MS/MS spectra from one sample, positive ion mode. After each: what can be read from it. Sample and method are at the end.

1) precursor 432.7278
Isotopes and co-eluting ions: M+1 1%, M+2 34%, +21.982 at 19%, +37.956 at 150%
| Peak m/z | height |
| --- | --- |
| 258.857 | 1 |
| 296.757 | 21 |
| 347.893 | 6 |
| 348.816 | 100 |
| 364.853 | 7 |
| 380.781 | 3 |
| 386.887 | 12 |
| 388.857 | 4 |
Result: Likely inorganic or metal-containing ion. (p = 0.65). Retention time: 659 s. Energy setting: 35.

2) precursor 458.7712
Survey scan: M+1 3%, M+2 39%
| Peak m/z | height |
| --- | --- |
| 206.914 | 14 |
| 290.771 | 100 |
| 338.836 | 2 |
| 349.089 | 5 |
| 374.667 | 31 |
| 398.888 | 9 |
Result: Likely inorganic or metal-containing ion. This scan alone may not settle the call. (p = 0.78). Retention time: 666 s. Energy setting: 35.

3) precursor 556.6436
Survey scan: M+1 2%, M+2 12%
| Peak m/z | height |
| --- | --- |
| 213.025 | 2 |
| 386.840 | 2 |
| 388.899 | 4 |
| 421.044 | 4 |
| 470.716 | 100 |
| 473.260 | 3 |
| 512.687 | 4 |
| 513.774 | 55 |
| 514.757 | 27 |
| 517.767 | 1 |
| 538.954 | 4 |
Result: Likely inorganic or metal-containing ion. (p = 0.65). Retention time: 657 s. Energy setting: 35.

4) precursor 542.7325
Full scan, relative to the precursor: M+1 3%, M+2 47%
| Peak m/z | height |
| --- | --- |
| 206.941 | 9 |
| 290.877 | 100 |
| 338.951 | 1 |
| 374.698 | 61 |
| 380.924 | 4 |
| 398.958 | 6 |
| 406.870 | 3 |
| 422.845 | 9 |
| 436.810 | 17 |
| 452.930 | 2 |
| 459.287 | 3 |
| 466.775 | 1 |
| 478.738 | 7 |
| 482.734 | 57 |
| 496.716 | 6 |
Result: Likely inorganic or metal-containing ion. (p = 0.65). Retention time: 667 s. Energy setting: 35.

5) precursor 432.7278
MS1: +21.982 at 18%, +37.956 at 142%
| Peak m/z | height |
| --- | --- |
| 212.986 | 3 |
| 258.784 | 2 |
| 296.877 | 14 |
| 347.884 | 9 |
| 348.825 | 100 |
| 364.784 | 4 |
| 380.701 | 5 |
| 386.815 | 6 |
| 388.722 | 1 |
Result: Likely inorganic or metal-containing ion. (p = 0.65). Retention time: 657 s. Energy setting: 35.

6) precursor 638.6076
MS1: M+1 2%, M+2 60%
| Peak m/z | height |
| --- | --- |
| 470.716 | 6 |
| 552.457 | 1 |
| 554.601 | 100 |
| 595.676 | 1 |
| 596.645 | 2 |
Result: Likely inorganic or metal-containing ion. (p = 0.65). Retention time: 661 s. Energy setting: 35.

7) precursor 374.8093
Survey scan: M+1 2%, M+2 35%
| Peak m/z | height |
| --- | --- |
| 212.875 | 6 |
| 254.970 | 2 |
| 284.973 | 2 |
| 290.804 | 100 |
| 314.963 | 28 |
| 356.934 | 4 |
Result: Likely inorganic or metal-containing ion. This scan alone may not settle the call. (p = 0.78). Retention time: 665 s. Energy setting: 35.

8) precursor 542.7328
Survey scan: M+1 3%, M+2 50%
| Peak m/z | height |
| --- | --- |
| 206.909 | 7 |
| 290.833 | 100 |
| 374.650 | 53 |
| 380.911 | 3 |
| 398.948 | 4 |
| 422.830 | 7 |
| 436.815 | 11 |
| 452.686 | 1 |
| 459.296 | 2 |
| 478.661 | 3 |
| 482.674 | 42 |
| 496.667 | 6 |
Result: Likely inorganic or metal-containing ion. (p = 0.65). Retention time: 665 s. Energy setting: 35.

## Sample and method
Listed for the study as a whole: Petroselinum crispum, blank sample
Mass spectrometer: LTQ-FT (Thermo Fisher Scientific)
This injection: treatment: cultivation shelf grown, 15N labeled; organism: Petroselinum crispum; tissue: shoot
Study: LC-MS analysis of parsley
Repository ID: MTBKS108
